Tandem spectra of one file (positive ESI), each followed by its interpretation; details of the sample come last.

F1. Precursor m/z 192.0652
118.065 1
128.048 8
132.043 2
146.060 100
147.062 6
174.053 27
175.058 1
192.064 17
[M+H]+ of C10H9NO3, probably (2-oxo-2,3-dihydro-1H-indol-3-yl)acetic acid, O=C(O)CC1C(O)=Nc2ccccc21. It comes off at 2.2 min.
Candidates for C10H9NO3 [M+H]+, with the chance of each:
- (2-oxo-2,3-dihydro-1H-indol-3-yl)acetic acid, O=C(O)CC1C(O)=Nc2ccccc21, p=78%
- 4-hydroxy-1,2-dihydroquinoline-2-carboxylic acid, O=C(O)C1C=C(O)c2ccccc2N1, p=3%
- not listed, p=19%
Peaks:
- 128.048 C9H6N+
- 146.060 C9H8NO+
- 192.064 C10H10NO3+ precursor

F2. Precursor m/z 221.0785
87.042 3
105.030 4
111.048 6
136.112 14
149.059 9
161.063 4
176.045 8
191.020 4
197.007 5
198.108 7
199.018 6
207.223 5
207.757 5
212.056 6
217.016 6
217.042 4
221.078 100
Ion formula probably C10H14NaO4+. This scan alone may not settle the call. It comes off at 2.0 min.

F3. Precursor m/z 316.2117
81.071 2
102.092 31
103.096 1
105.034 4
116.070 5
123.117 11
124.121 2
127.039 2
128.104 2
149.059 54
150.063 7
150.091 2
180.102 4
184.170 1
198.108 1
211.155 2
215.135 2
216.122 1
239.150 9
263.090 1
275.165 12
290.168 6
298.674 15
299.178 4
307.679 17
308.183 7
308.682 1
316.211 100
Ion C16H30NO5+, likely [M+H]+ of C16H29NO5; structure open. This scan alone may not settle the call. It comes off at 1.9 min.
Candidates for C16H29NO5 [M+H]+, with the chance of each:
- COC(=O)CCC(=O)OCCN1C(C)(C)CC(O)CC1(C)C, p=17%
- COC(=O)CCC(=O)OC1CC(C)(C)N(CCO)C(C)(C)C1 (in silico), p=4%
- not listed, p=79%
Peaks:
- 102.092 C5H12NO+
- 116.070 C5H10NO2+
- 123.117 C9H15+
- 127.039 C6H7O3+
- 149.059 C9H9O2+
- 316.211 C16H30NO5+ precursor

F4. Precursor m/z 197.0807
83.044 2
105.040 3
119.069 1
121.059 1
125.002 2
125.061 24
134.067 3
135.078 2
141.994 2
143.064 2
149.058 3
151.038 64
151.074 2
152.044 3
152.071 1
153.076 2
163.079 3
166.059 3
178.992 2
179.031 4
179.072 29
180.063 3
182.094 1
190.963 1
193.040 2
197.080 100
Ion C10H13O4+, likely [M+H]+ of C10H12O4; structure open. This scan alone may not settle the call. It comes off at 2.0 min.
Candidates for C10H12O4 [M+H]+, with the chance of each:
- beta-Hydroxypropiovanillone, COc1cc(C(=O)CCO)ccc1O, p=31%
- Ethyl vanillate, CCOC(=O)c1ccc(O)c(OC)c1, p=7%
- 2,4'-dihydroxy-3'-methoxypropiophenone, COc1cc(C(=O)C(C)O)ccc1O, p=3%
- not listed, p=59%
Peaks:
- 151.038 C8H7O3+
- 197.080 C10H13O4+ precursor

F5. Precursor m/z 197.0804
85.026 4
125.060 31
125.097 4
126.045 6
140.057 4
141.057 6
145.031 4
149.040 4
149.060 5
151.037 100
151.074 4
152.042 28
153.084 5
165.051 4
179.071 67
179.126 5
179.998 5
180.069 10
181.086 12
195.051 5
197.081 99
The ion is C10H13O4+. This scan alone may not settle the call. It comes off at 1.9 min.

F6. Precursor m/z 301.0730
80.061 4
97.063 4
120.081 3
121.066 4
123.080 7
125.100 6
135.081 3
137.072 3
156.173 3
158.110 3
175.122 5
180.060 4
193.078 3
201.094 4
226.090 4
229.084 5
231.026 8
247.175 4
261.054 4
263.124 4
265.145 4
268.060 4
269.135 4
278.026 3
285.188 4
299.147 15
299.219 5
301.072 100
Ion formula probably C16H14ClN2O2+. This scan alone may not settle the call. It comes off at 2.2 min.

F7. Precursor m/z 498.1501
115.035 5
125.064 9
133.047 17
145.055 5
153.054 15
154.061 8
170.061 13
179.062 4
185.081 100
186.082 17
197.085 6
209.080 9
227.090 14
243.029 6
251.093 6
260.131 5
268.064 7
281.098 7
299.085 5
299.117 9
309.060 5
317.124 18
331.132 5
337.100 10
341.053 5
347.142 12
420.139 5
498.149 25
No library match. No confident formula. Low-mass fragments fit 154.061 C6H8N3O2+, 153.054 C8H9O3+. It comes off at 2.1 min.

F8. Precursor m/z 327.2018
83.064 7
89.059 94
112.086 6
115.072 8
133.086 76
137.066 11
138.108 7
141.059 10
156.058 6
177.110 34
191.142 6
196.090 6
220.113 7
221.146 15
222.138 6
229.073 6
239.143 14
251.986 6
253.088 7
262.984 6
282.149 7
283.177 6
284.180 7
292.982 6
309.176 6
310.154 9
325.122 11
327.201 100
[M+H]+ of C14H30O8; best candidate, uncertain: heptaethylene glycol, OCCOCCOCCOCCOCCOCCOCCO. It comes off at 2.1 min.
Candidates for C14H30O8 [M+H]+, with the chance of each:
- heptaethylene glycol, OCCOCCOCCOCCOCCOCCOCCO, p=58%
- not listed, p=42%
Peaks:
- 89.059 C4H9O2+
- 133.086 C6H13O3+
- 191.142 C13H19O+
- 327.201 C14H31O8+ precursor

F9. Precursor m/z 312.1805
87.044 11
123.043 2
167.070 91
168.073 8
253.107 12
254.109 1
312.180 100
Ion C16H26NO5+, likely [M]+ of C16H26NO5; structure open. It comes off at 2.1 min.
Peaks:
- 87.044 C4H7O2+
- 167.070 C9H11O3+
- 253.107 C13H17O5+
- 312.180 C16H26NO5+ precursor

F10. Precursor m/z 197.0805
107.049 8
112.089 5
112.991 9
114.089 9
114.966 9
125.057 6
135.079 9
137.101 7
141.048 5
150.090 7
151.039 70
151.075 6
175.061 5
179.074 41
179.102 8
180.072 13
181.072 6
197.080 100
Ion C10H13O4+, likely [M+H]+ of C10H12O4; structure open. It comes off at 2.0 min.

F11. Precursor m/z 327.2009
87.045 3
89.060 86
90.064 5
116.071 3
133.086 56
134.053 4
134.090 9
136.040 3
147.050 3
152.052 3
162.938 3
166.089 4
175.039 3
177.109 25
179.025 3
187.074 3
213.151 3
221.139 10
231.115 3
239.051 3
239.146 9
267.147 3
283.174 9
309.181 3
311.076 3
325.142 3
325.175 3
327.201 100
[M+H]+ of C14H30O8; best candidate, uncertain: heptaethylene glycol, OCCOCCOCCOCCOCCOCCOCCO. Likely class: Organooxygen compounds. This scan alone may not settle the call. It comes off at 2.1 min.
Candidates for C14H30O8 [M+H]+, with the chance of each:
- heptaethylene glycol, OCCOCCOCCOCCOCCOCCOCCO, p=54%
- not listed, p=46%
Peaks:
- 89.060 C4H9O2+
- 133.086 C6H13O3+
- 221.139 C10H21O5+
- 283.174 C12H27O7+
- 327.201 C14H31O8+ precursor

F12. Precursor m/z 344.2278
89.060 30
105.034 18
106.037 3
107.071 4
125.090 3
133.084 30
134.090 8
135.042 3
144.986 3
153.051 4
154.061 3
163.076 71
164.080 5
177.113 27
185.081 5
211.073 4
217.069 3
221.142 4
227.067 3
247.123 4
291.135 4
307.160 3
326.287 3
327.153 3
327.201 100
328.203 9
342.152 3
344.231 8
[M+NH4]+ of C14H30O8; best candidate, uncertain: heptaethylene glycol, OCCOCCOCCOCCOCCOCCOCCO. This scan alone may not settle the call. It comes off at 2.1 min.
Candidates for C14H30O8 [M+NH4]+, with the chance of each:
- heptaethylene glycol, OCCOCCOCCOCCOCCOCCOCCO, p=52%
- not listed, p=48%
Peaks:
- 89.060 C4H9O2+
- 107.071 C4H11O3+
- 163.076 C10H11O2+
- 177.113 C8H17O4+
- 185.081 C9H13O4+
- 327.201 C14H31O8+
- 344.231 C14H34NO8+ precursor

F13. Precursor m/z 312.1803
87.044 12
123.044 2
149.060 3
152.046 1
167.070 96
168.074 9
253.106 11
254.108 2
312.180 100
Ion C16H26NO5+, likely [M]+ of C16H26NO5; structure open. It comes off at 2.0 min.
Peaks:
- 87.044 C4H7O2+
- 167.070 C9H11O3+
- 253.106 C13H17O5+
- 312.180 C16H26NO5+ precursor

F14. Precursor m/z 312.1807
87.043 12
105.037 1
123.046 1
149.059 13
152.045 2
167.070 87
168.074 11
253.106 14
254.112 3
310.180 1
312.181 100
Ion C16H26NO5+, likely [M]+ of C16H26NO5; structure open. It comes off at 2.0 min.
Candidates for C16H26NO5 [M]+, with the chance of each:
- COc1cc(CCC(=O)OCC[N+](C)(C)C)cc(OC)c1O (in silico), p=16%
- not listed, p=84%
Peaks:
- 87.043 C4H7O2+
- 149.059 C9H9O2+
- 167.070 C9H11O3+
- 253.106 C13H17O5+
- 312.181 C16H26NO5+ precursor

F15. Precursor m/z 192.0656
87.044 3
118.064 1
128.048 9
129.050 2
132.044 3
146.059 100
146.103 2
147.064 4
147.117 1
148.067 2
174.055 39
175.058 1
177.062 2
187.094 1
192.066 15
[M+H]+ of C10H9NO3, probably (2-oxo-2,3-dihydro-1H-indol-3-yl)acetic acid, O=C(O)CC1C(O)=Nc2ccccc21. Likely class: Indoles and derivatives. It comes off at 2.2 min.
Candidates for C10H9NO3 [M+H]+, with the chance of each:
- (2-oxo-2,3-dihydro-1H-indol-3-yl)acetic acid, O=C(O)CC1C(O)=Nc2ccccc21, p=78%
- 4-hydroxy-1,2-dihydroquinoline-2-carboxylic acid, O=C(O)C1C=C(O)c2ccccc2N1, p=3%
- not listed, p=19%
Peaks:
- 128.048 C9H6N+
- 146.059 C9H8NO+
- 174.055 C10H8NO2+
- 192.066 C10H10NO3+ precursor

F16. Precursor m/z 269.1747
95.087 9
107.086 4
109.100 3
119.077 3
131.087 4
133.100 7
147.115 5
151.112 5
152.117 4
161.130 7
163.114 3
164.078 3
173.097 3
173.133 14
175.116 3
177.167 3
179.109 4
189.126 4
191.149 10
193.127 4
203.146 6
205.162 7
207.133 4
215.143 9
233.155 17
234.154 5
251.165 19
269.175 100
The ion is C15H25O4+. It comes off at 2.2 min.

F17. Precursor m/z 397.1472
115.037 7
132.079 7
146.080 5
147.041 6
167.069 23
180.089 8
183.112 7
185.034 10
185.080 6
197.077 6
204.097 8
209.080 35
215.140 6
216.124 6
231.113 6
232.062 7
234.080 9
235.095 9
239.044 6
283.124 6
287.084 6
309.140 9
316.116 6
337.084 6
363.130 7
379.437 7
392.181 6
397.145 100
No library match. No confident formula. Precursor loses C6H10O5 to 235.095. Low-mass fragments fit 146.080 C6H12NO3+. It comes off at 2.0 min.

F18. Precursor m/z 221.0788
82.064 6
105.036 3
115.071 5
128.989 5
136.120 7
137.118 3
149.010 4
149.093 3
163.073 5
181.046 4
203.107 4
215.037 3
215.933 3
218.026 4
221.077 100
Ion formula probably C10H14NaO4+. This scan alone may not settle the call. It comes off at 2.0 min.

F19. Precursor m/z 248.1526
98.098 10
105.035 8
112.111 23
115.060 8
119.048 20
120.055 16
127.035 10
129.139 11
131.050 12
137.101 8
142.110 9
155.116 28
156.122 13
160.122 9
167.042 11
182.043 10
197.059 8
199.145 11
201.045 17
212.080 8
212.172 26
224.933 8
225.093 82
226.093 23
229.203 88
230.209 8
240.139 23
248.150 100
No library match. No confident formula. It comes off at 2.3 min.

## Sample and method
Organism or sample type: Homo sapiens
MS platform: maXis
Preparation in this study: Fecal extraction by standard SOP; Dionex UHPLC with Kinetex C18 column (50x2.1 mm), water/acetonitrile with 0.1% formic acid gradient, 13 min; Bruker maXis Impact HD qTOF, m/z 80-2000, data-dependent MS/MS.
Material: feces
Study: Danone fermentation study
Repository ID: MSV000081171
